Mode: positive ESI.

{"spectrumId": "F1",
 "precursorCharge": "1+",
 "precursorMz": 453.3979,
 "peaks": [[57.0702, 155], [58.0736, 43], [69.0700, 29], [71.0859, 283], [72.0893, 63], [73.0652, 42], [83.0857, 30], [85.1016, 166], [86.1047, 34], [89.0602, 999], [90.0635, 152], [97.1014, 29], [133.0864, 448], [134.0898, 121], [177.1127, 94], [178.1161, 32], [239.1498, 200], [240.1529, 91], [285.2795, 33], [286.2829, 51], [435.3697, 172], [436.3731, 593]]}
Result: [M+NH4]+ of C24H50O6; a weak lead is CCCCCCCCCCCCCCOCCOCCOCCOCCOCCO or something close to it. Likely class: Organooxygen compounds. The selected precursor is its M+1 isotope peak. (p = 0.50) The spectrum may be mixed. RT 1.1 min. Energy setting: 35.

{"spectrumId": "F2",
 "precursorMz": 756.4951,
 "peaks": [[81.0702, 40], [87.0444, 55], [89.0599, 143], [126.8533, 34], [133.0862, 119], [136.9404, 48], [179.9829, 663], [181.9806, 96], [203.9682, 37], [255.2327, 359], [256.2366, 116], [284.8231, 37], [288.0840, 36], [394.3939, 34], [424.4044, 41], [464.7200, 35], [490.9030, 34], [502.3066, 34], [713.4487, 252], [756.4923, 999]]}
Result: Fragments with one fitting formula: 133.0862 C6H13O3+, 89.0599 C4H9O2+, 87.0444 C4H7O2+, 81.0702 C6H9+. Commonly read as 133.0862 (polyethylene glycol unit), 89.0599 (polyethylene glycol unit), though other structures fit. RT 1.3 min. Energy setting: 35.

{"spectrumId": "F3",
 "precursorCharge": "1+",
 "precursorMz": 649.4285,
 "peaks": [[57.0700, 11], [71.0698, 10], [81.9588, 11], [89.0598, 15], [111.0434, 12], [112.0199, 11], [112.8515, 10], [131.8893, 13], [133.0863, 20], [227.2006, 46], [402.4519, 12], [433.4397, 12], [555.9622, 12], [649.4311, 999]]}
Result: The ion is C32H66KO10+. Another ion of the same compound would help confirm this. RT 1.2 min. Energy setting: 35.

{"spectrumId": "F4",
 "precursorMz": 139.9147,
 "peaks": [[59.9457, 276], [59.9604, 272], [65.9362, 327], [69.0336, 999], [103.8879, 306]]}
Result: Likely inorganic or metal-containing ion. (p = 0.65). RT 1.3 min. Energy setting: 35.

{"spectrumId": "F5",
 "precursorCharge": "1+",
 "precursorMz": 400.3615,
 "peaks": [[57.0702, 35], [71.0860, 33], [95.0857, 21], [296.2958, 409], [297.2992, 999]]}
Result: Ion formula probably C23H47N2O3+. The selected precursor is its M+1 isotope peak. RT 1.4 min. Energy setting: 35.

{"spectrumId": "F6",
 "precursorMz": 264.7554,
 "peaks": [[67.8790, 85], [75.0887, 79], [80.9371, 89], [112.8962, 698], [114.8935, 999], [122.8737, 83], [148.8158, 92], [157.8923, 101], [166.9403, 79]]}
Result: Likely inorganic or metal-containing ion. (p = 0.65). RT 0.8 min. Energy setting: 35.

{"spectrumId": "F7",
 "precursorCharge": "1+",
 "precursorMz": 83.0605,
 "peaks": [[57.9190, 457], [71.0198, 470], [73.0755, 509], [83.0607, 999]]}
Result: Ion formula probably C4H7N2+. Much of the strong signal is not assigned to this ion. RT 0.9 min. Energy setting: 35.

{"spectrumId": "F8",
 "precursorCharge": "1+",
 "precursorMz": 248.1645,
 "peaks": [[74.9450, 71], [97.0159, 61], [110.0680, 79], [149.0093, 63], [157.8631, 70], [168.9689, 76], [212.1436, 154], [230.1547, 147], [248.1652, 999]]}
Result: Ion formula probably C15H22NO2+. (p = 0.72). RT 1.3 min. Energy setting: 35.
Fragment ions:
  97.0159 C4H3NO2+•
  212.1436 C15H18N+ (2 H2O lost)
  230.1547 C15H20NO+ (H2O lost)
  248.1652 precursor

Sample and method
Sample origin: Vibrio cholerae
Instrument: Thermo Fusion Orbitrap
Study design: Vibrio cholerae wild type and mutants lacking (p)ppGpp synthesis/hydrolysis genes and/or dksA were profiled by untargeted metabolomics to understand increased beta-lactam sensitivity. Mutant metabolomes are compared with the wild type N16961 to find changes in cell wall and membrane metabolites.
Method: hilic pos
Strain: N16961 background
Genotype: wild type
Material: bacterial cells
Run details: sample source: Bacterial origin
Study: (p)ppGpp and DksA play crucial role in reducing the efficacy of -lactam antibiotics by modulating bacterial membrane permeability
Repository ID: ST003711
